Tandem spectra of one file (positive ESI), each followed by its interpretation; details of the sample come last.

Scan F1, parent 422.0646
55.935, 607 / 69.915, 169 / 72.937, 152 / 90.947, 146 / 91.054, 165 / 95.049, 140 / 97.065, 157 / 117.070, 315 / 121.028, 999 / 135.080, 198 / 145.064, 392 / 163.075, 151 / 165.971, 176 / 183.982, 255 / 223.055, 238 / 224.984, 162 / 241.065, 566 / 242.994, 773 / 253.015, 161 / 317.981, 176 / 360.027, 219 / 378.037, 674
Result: Fragments with one fitting formula: 135.080 C9H11O+, 117.070 C9H9+, 97.065 C6H9O+, 95.049 C6H7O+, 91.054 C7H7+. Commonly read as 91.054 (benzyl or tropylium), though other structures fit. Tentative formulas, best first: C17H16N3O8S+ (score 0.15, explains 79%). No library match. It comes off at 91 s.

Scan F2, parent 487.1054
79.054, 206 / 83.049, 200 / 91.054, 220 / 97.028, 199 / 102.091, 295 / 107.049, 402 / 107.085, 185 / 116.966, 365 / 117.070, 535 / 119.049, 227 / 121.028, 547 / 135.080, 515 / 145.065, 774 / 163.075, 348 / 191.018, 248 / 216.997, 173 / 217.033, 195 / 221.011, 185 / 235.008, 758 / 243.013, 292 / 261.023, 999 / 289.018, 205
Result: Fragments with one fitting formula: 135.080 C9H11O+, 117.070 C9H9+, 107.085 C8H11+, 107.049 C7H7O+, 102.091 C5H12NO+, 97.028 C5H5O2+, 91.054 C7H7+, 83.049 C5H7O+, 79.054 C6H7+. Commonly read as 91.054 (benzyl or tropylium), though other structures fit. Tentative formulas, best first: C14H24N4O13P+ (score 0.36, explains 95%); C19H20N4NaO10+ (score 0.12, explains 95%). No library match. It comes off at 101 s.

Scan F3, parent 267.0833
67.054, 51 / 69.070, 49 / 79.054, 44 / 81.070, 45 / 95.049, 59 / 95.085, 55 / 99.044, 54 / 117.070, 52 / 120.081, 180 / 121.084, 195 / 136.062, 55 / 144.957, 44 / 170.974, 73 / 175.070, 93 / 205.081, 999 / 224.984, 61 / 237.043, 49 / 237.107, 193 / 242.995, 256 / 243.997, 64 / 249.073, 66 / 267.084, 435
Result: Tentative formulas, best first: C9H11N6O4+ (score 0.59, explains 70%). If right, neutral C9H10N6O4, [M+H]+. Under C9H11N6O4+: main product ions: 249.073 C9H9N6O3+, 136.062 C5H6N5+, 99.044 C5H7O2+, 69.070 C5H9+, 67.054 C5H7+. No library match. It comes off at 90 s.

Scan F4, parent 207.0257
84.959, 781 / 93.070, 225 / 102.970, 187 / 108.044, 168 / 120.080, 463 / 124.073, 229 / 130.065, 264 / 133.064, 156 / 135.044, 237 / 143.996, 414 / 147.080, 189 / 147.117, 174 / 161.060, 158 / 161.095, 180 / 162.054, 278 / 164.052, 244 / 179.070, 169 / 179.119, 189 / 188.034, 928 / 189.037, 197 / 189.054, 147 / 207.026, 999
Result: Formula: undetermined. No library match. It comes off at 85 s.

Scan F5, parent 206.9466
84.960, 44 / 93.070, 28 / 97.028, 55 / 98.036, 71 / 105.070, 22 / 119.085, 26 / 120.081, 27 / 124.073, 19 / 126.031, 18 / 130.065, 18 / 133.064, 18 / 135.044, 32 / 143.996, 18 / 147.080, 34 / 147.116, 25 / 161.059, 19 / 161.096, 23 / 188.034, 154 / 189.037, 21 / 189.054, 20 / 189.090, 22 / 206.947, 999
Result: Formula: undetermined. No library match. It comes off at 75 s.

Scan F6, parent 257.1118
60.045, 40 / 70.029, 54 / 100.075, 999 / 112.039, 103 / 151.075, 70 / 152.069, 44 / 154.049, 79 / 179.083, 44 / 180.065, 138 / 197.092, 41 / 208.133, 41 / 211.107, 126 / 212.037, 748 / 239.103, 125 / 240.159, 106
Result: Ion formula probably C11H17N2O5+. Confidence 0.64. It comes off at 44 s.
Peak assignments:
- 60.045 C2H6NO+
- 70.029 C3H4NO+
- 100.075 C5H10NO+
- 112.039 C5H6NO2+
- 151.075 C9H11O2+
- 152.069 C8H10NO2+
- 154.049 C7H8NO3+
- 180.065 C9H10NO3+ loss of C2H7NO2
- 197.092 C9H13N2O3+ loss of C2H4O2
- 211.107 C10H15N2O3+ loss of CH2O2
- 239.103 C11H15N2O4+ loss of H2O

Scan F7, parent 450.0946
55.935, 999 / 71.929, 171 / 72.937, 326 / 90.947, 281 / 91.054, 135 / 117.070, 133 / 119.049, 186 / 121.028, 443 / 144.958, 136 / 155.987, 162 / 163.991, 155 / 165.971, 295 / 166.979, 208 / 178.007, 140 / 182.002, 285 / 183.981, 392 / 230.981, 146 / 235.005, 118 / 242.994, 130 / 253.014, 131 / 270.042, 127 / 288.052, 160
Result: Fragments with one fitting formula: 117.070 C9H9+, 91.054 C7H7+. Formula: undetermined. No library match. It comes off at 89 s.

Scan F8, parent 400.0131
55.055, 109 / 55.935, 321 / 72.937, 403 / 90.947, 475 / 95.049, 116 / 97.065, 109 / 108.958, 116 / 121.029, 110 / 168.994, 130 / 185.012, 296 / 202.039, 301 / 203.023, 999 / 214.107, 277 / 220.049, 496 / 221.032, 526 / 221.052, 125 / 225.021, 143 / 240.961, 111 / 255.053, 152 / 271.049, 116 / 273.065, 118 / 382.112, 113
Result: Fragments with one fitting formula: 97.065 C6H9O+, 95.049 C6H7O+, 55.055 C4H7+. Formula: undetermined. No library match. It comes off at 44 s.

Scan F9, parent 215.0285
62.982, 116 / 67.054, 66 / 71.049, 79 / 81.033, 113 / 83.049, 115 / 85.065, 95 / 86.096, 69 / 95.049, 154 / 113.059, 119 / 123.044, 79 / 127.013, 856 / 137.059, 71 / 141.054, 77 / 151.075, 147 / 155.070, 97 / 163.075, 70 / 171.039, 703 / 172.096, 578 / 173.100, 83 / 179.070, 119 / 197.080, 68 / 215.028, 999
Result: Neutral losses: CO2 to 171.039. Formula: undetermined. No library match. It comes off at 96 s.

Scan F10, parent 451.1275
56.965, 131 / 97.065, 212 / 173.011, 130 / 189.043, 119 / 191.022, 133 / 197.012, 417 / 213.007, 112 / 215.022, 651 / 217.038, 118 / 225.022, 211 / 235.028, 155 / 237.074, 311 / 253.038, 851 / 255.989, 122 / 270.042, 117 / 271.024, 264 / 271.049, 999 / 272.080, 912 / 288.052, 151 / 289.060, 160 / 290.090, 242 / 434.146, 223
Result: Fragments with one fitting formula: 97.065 C6H9O+. Formula: undetermined. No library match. It comes off at 70 s.

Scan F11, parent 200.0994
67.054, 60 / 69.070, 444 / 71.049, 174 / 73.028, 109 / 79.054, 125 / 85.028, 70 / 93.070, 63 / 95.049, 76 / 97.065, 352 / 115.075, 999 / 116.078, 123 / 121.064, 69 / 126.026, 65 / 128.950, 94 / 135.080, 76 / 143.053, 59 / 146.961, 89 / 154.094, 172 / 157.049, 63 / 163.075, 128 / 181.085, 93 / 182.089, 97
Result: Ion C10H15O4+, likely [M+H]+ of C10H14O4; structure open. What was isolated is the M+1 isotope of that ion. Confidence 0.89. It comes off at 73 s.

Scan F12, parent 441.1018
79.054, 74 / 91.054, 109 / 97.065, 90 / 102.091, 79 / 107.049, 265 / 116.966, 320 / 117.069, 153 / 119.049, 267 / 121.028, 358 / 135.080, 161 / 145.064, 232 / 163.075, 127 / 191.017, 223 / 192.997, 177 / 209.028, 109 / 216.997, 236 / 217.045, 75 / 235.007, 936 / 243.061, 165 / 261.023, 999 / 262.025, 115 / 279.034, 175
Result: Reads as metal adduct ion. Confidence 0.51. It comes off at 97 s.

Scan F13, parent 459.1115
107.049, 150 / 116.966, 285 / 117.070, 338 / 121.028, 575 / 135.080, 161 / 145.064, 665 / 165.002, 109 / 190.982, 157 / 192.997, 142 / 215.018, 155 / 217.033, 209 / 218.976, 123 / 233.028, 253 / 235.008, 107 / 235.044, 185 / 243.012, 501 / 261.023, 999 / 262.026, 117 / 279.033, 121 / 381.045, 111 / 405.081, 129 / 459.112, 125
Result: Reads as calcium adduct ion (CaC14H26N3O10Na+). Confidence 0.61. It comes off at 90 s.

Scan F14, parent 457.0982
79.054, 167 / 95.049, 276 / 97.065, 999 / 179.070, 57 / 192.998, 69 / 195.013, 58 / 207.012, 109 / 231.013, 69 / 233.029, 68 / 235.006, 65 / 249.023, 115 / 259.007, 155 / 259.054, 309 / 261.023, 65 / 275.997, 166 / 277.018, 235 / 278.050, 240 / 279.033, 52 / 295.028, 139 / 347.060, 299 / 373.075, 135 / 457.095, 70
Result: Fragments with one fitting formula: 97.065 C6H9O+, 95.049 C6H7O+, 79.054 C6H7+. Formula: undetermined. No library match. It comes off at 65 s.

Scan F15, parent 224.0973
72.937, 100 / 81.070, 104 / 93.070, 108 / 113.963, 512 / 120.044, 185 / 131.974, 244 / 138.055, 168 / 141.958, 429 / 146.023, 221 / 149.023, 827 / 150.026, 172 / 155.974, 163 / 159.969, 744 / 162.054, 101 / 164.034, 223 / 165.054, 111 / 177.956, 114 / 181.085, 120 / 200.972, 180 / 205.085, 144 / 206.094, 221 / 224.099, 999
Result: Formula: undetermined. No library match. It comes off at 81 s.

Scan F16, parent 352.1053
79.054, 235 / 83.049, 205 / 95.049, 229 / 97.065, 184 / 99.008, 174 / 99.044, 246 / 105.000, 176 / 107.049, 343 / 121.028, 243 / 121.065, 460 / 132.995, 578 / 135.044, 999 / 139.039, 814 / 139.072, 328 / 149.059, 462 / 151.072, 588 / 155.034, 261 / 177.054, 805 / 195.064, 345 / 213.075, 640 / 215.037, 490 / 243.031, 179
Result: Reads as calcium adduct ion (CaC15H22NO6+). Confidence 0.51. It comes off at 54 s.

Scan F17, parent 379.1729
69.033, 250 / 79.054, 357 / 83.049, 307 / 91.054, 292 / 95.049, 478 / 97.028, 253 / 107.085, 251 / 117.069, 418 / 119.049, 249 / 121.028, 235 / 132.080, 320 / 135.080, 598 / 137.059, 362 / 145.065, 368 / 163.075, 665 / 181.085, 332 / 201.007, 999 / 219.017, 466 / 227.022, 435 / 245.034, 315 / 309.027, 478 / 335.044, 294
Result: Composition C20H27O7+; not identified further. Confidence 0.97. It comes off at 97 s.
Peak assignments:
- 69.033 C4H5O+
- 79.054 C6H7+
- 83.049 C5H7O+
- 91.054 C7H7+
- 95.049 C6H7O+
- 97.028 C5H5O2+
- 107.085 C8H11+
- 117.069 C9H9+
- 119.049 C8H7O+
- 121.028 C7H5O2+
- 135.080 C9H11O+
- 137.059 C8H9O2+
- 145.065 C10H9O+
- 163.075 C10H11O2+
- 181.085 C10H13O3+

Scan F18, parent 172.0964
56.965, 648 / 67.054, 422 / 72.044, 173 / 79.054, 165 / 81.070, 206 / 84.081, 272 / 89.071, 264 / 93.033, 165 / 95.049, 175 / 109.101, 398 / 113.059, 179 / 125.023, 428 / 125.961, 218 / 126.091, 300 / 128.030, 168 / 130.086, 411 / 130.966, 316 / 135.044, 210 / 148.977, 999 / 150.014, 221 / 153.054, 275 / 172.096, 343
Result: Ion C8H14NO3+, likely [M+H]+ of C8H13NO3; structure open. Some main peaks are unassigned, so the spectrum may be mixed. It comes off at 105 s.

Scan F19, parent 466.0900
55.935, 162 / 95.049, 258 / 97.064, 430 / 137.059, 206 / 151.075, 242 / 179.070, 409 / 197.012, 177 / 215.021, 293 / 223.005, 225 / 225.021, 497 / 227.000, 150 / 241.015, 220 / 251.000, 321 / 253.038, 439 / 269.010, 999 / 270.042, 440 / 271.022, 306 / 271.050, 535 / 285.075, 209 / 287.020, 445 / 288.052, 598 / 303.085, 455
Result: Tentative formulas, best first: C19H20N3O9S+ (score 0.72, explains 97%). If right, neutral C19H19N3O9S, [M+H]+. Under C19H20N3O9S+: peaks explained: 303.085 C16H15O6+, 288.052 C11H14NO6S+, 270.042 C11H12NO5S+, 253.038 C8H13O7S+, 251.000 C11H7O5S+, 227.000 C9H7O5S+, 225.021 C10H9O4S+, 223.005 C10H7O4S+, 215.021 C5H11O7S+, 197.012 C5H9O6S+, 179.070 C10H11O3+, 151.075 C9H11O2+, 137.059 C8H9O2+, 97.064 C6H9O+, 95.049 C6H7O+. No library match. It comes off at 63 s.

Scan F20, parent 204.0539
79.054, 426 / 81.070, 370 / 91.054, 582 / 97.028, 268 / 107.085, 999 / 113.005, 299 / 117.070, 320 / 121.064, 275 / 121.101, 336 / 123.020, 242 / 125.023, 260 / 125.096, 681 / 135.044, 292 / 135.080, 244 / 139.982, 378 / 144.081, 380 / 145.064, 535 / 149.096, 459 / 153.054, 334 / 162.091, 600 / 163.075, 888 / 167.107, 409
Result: Fragments with one fitting formula: 125.096 C8H13O+, 97.028 C5H5O2+. Formula: undetermined. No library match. It comes off at 92 s.

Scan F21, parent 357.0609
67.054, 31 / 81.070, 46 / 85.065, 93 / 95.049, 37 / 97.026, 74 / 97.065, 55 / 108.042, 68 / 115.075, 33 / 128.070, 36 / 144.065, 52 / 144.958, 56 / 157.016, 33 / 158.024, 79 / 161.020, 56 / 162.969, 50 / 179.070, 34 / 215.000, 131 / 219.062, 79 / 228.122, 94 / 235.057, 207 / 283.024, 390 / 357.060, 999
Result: Fragments with one fitting formula: 144.065 C6H10NO3+, 128.070 C6H10NO2+, 115.075 C6H11O2+, 97.065 C6H9O+, 95.049 C6H7O+, 85.065 C5H9O+, 81.070 C6H9+, 67.054 C5H7+. Formula: undetermined. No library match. It comes off at 73 s.

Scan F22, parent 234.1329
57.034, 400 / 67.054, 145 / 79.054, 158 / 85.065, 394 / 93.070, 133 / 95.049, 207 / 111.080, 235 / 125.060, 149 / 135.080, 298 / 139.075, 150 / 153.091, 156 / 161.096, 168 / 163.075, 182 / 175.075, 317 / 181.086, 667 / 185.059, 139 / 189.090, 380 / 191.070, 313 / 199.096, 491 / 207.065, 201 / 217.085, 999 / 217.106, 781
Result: Composition C10H20NO5+; not identified further. Confidence 0.93. It comes off at 76 s.
Peak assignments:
- 57.034 C3H5O+
- 67.054 C5H7+
- 79.054 C6H7+
- 85.065 C5H9O+
- 93.070 C7H9+
- 95.049 C6H7O+
- 111.080 C7H11O+
- 125.060 C7H9O2+
- 135.080 C9H11O+ loss of CH9NO4
- 139.075 C8H11O2+ loss of C2H9NO3
- 153.091 C9H13O2+ loss of CH7NO3
- 163.075 C10H11O2+ loss of H9NO3
- 181.086 C10H13O3+ loss of 2 H2O + NH3
- 199.096 C10H15O4+ loss of H2O + NH3
- 217.106 C10H17O5+ loss of NH3

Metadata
Source: Alternaria
Mass spectrometer: Q Exactive
Method: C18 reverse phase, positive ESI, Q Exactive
Extract: ethyl acetate
Material: fungal culture extract
Time: 3 weeks
Title: Chemical and Genetic Fungal Diversity
Keywords: LCMS, ALTERNARIA
